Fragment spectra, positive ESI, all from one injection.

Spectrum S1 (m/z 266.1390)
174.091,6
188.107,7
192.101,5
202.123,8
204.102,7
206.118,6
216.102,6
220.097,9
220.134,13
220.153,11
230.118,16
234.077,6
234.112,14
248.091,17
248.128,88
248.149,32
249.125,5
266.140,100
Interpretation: Probably not a sample metabolite as such: calcium adduct ion, CaC11H25NO2Na+. Retention time: 3.1 min.

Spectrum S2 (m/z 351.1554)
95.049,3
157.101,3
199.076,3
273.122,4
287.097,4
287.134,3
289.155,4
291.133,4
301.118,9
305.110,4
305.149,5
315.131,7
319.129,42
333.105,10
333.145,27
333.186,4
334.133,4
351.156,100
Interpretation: Best ion formula, uncertain: C17H23N2O6+. Retention time: 3.0 min.
Assigned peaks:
  95.049 C6H7O+
  157.101 C12H13+ (loss of C5H10N2O6)
  199.076 C13H11O2+ (loss of C4H12N2O4)
  273.122 C12H19NO6+•
  289.155 C16H21N2O3+ (loss of CH2O3)
  301.118 C16H17N2O4+ (loss of CH6O2)
  305.149 C16H21N2O4+ (loss of CH2O2)
  319.129 C16H19N2O5+ (loss of CH4O)
  333.145 C17H21N2O5+ (loss of H2O)
  351.156 precursor

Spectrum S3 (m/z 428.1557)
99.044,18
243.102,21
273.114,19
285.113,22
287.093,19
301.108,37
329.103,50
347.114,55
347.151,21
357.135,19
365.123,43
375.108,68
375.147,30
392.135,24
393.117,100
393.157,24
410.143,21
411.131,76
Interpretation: Losses from the precursor: NH3 to 411.131, 2 H2O to 392.135. By mass alone: 99.044 C5H7O2+. Retention time: 3.2 min.

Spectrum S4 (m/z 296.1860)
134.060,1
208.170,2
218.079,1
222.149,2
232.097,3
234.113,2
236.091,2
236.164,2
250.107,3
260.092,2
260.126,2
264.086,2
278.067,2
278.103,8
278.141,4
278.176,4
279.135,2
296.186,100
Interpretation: Best ion formula, uncertain: C16H26NO4+. Retention time: 3.0 min.

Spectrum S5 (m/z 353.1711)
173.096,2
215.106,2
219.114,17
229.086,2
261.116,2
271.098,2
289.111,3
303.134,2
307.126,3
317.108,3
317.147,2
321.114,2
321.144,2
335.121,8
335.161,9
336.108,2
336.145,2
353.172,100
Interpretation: Best ion formula, uncertain: C17H25N2O6+. This scan alone may not settle the call. Retention time: 3.2 min.
Candidates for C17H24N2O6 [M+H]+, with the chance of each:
  CCn1c(=O)c(=O)n(CC(O)C(O)C(O)CO)c2cc(C)c(C)cc21 0.15
  COC(=O)CCN(CCOC(C)=O)c1cc(NC(C)=O)ccc1OC 0.05
  other 0.80
Assigned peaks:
  173.096 C12H13O+ (loss of C5H12N2O5)
  215.106 C14H15O2+ (loss of C3H10N2O4)
  219.114 C12H15N2O2+ (loss of C5H10O4)
  229.086 C14H13O3+ (loss of C3H12N2O3)
  303.134 C16H19N2O4+ (loss of CH6O2)
  335.161 C17H23N2O5+ (loss of H2O)
  336.145 C17H22NO6+ (loss of NH3)
  353.172 precursor

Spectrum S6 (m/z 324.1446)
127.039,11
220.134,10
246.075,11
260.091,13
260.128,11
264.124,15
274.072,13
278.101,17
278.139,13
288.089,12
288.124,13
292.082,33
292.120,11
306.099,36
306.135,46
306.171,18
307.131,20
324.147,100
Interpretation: Ion C16H22NO6+, likely [M+H]+ of C16H21NO6; structure open. Retention time: 3.0 min.

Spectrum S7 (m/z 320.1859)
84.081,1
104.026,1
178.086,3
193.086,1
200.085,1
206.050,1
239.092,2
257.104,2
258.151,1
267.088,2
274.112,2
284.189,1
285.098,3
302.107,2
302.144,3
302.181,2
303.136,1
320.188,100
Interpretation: Best ion formula, uncertain: C18H26NO4+. Retention time: 3.1 min.

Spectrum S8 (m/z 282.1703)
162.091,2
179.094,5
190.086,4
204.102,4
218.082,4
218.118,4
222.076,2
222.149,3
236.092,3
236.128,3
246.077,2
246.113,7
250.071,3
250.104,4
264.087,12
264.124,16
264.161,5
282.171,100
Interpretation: Best ion formula, uncertain: C15H24NO4+. Retention time: 3.0 min.

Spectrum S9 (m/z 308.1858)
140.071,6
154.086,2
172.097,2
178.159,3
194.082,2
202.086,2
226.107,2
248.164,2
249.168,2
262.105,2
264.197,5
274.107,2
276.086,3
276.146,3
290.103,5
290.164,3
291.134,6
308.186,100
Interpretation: Best ion formula, uncertain: C17H26NO4+. This scan alone may not settle the call. Retention time: 3.3 min.

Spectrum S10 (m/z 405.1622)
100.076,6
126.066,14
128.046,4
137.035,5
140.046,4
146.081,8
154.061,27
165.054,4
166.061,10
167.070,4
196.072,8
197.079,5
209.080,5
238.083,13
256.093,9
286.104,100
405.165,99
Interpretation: By mass alone: 154.061 C6H8N3O2+, 146.081 C6H12NO3+, 126.066 C5H8N3O+, 100.076 C5H10NO+. Candidate ion formulas, none certain: C15H25N4O9+ 0.40. Retention time: 3.1 min.

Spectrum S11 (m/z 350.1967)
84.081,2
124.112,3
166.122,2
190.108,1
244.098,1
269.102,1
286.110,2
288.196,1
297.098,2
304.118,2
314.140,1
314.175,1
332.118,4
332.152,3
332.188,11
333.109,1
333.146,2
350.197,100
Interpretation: Best ion formula, uncertain: C19H28NO5+. Retention time: 3.1 min.

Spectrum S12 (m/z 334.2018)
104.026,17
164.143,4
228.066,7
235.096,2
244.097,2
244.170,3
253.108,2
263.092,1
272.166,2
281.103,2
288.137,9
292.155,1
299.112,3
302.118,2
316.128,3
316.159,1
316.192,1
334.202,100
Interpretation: Best ion formula, uncertain: C19H28NO4+. Retention time: 3.4 min.
Assigned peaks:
  104.026 C7H4O+•
  164.143 C11H18N+ (loss of C8H10O4)
  235.096 C13H15O4+ (loss of C6H13N)
  244.170 C16H22NO+ (loss of C3H6O3)
  272.166 C17H22NO2+ (loss of C2H6O2)
  288.137 C17H20O4+•
  292.155 C16H22NO4+ (loss of C3H6)
  316.192 C19H26NO3+ (loss of H2O)
  334.202 precursor

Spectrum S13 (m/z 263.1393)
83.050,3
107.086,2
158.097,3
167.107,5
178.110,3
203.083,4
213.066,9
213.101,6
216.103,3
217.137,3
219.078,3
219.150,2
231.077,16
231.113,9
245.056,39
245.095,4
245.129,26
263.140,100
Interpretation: The ion is C14H19N2O3+. Retention time: 3.1 min.

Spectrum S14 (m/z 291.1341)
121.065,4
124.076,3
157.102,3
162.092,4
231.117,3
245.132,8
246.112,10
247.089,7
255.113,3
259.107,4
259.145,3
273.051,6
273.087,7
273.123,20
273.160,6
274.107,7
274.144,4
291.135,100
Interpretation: The ion is C15H19N2O4+. This scan alone may not settle the call. Retention time: 3.4 min.
Assigned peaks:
  121.065 C8H9O+ (loss of C7H10N2O3)
  124.076 C7H10NO+ (loss of C8H9NO3)
  157.102 C12H13+ (loss of C3H6N2O4)
  162.092 C10H12NO+ (loss of C5H7NO3)
  246.112 C14H16NO3+ (loss of CH3NO)
  255.113 C15H15N2O2+ (loss of 2 H2O)
  259.107 C14H15N2O3+ (loss of CH4O)
  273.123 C15H17N2O3+ (loss of H2O)
  274.107 C15H16NO4+ (loss of NH3)
  291.135 precursor

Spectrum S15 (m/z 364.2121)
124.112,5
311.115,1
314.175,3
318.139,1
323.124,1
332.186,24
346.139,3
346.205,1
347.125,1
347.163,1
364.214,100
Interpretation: Ion C20H30NO5+, likely [M+H]+ of C20H29NO5; structure open. Retention time: 3.3 min.
Assigned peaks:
  124.112 C8H14N+
  314.175 C19H24NO3+ (loss of CH6O2)
  332.186 C19H26NO4+ (loss of CH4O)
  364.214 precursor

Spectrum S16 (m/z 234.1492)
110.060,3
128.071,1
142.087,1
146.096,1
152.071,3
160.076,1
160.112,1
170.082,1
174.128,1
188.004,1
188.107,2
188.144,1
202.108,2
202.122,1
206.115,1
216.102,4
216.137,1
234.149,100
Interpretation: The ion is C14H20NO2+. Retention time: 3.2 min.
Assigned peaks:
  110.060 C6H8NO+ (loss of C8H12O)
  128.071 C6H10NO2+ (loss of C8H10)
  142.087 C7H12NO2+ (loss of C7H8)
  146.096 C10H12N+ (loss of C4H8O2)
  152.071 C8H10NO2+ (loss of C6H10)
  160.076 C10H10NO+ (loss of C4H10O)
  160.112 C11H14N+ (loss of C3H6O2)
  174.128 C12H16N+ (loss of C2H4O2)
  188.107 C12H14NO+ (loss of C2H6O)
  188.144 C13H18N+ (loss of CH2O2)
  234.149 precursor

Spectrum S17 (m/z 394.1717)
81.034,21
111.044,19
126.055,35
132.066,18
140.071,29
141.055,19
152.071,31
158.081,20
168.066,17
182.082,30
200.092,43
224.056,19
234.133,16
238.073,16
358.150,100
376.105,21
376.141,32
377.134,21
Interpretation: Best ion formula, uncertain: C16H28NO10+. Retention time: 3.1 min.
Assigned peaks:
  81.034 C5H5O+
  111.044 C6H7O2+
  126.055 C6H8NO2+
  132.066 C5H10NO3+
  140.071 C7H10NO2+
  141.055 C7H9O3+
  152.071 C8H10NO2+
  158.081 C7H12NO3+
  168.066 C8H10NO3+
  182.082 C9H12NO3+
  200.092 C9H14NO4+ (loss of C7H14O6)
  234.133 C10H20NO5+ (loss of C6H8O5)
  358.150 C16H24NO8+ (loss of 2 H2O)

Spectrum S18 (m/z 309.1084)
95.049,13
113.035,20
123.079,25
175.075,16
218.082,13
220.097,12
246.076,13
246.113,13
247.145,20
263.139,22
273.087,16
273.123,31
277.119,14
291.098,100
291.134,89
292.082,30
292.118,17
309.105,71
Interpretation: Best ion formula, uncertain: C14H17N2O6+. Retention time: 3.1 min.
Assigned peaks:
  95.049 C6H7O+
  113.035 C4H5N2O2+ (loss of C10H12O4)
  175.075 C11H11O2+ (loss of C3H6N2O4)
  218.082 C12H12NO3+ (loss of C2H5NO3)
  220.097 C12H14NO3+ (loss of C2H3NO3)
  246.076 C13H12NO4+ (loss of CH5NO2)
  273.087 C14H13N2O4+ (loss of 2 H2O)
  291.098 C14H15N2O5+ (loss of H2O)
  292.082 C14H14NO6+ (loss of NH3)
  309.105 precursor

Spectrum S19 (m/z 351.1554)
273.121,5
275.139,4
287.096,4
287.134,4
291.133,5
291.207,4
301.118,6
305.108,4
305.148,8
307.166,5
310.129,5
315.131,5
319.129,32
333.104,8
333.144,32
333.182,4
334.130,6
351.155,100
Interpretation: Best ion formula, uncertain: C17H23N2O6+. Retention time: 3.3 min.
Assigned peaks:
  273.121 C12H19NO6+•
  275.139 C15H19N2O3+ (loss of C2H4O3)
  301.118 C16H17N2O4+ (loss of CH6O2)
  307.166 C16H23N2O4+ (loss of CO2)
  310.129 C15H20NO6+ (loss of C2H3N)
  319.129 C16H19N2O5+ (loss of CH4O)
  333.144 C17H21N2O5+ (loss of H2O)
  334.130 C17H20NO6+ (loss of NH3)
  351.155 precursor

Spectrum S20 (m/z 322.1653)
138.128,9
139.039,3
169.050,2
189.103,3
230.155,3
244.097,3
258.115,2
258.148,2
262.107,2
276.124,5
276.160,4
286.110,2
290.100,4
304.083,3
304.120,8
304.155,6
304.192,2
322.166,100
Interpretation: Best ion formula, uncertain: C17H24NO5+. Retention time: 3.4 min.
Assigned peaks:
  138.128 C9H16N+ (loss of C8H8O5)
  139.039 C7H7O3+ (loss of C10H17NO2)
  169.050 C8H9O4+ (loss of C9H15NO)
  230.155 C15H20NO+ (loss of C2H4O4)
  244.097 C14H14NO3+ (loss of C3H10O2)
  258.148 C16H20NO2+ (loss of CH2O2 + H2O)
  276.124 C15H18NO4+ (loss of C2H6O)
  276.160 C16H22NO3+ (loss of CH2O2)
  304.155 C17H22NO4+ (loss of H2O)
  322.166 precursor

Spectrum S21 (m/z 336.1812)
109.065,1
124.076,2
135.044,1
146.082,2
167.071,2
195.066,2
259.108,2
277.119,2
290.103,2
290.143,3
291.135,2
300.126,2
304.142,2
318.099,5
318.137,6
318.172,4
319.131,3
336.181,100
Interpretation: Best ion formula, uncertain: C18H26NO5+. This scan alone may not settle the call. Retention time: 3.1 min.

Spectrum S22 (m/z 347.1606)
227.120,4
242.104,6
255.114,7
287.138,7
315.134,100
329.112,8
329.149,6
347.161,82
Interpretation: Tentatively COc1cc(-c2nc3c(n2O)C(=O)CC(C)(C)C3)cc(OC)c1OC or a related isomer (C18H22N2O5, [M+H]+). Retention time: 3.3 min.
Assigned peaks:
  255.114 C15H15N2O2+ (loss of C3H8O3)
  287.138 C16H19N2O3+ (loss of C2H4O2)
  315.134 C17H19N2O4+ (loss of CH4O)
  347.161 precursor

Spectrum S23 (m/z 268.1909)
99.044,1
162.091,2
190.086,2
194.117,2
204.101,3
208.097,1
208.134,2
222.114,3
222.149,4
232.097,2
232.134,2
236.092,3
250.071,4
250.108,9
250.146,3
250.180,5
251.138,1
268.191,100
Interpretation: Best ion formula, uncertain: C15H26NO3+. Retention time: 3.0 min.

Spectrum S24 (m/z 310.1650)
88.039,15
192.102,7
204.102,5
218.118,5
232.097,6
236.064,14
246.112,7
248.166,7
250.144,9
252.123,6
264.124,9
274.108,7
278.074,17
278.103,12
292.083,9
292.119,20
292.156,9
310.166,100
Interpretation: The ion is C16H24NO5+. Retention time: 3.4 min.

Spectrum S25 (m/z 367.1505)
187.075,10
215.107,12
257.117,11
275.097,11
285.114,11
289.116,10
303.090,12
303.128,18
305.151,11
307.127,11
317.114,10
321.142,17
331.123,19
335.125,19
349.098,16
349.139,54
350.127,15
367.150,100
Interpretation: Best ion formula, uncertain: C17H23N2O7+. This scan alone may not settle the call. Retention time: 3.2 min.
Assigned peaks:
  187.075 C12H11O2+ (loss of C5H12N2O5)
  215.107 C14H15O2+ (loss of C3H8N2O5)
  257.117 C16H17O3+ (loss of CH6N2O4)
  289.116 C12H19NO7+•
  305.151 C16H21N2O4+ (loss of CH2O3)
  317.114 C16H17N2O5+ (loss of CH6O2)
  335.125 C16H19N2O6+ (loss of CH4O)
  349.139 C17H21N2O6+ (loss of H2O)
  367.150 precursor

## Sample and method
Source given for the study: environmental samples
Mass spectrometer: Q Exactive
Method: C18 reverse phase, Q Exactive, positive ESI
Extract: solid phase extraction (PPL), methanol
Material: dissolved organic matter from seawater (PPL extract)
Project: Lab ETNP 2017 and 2018
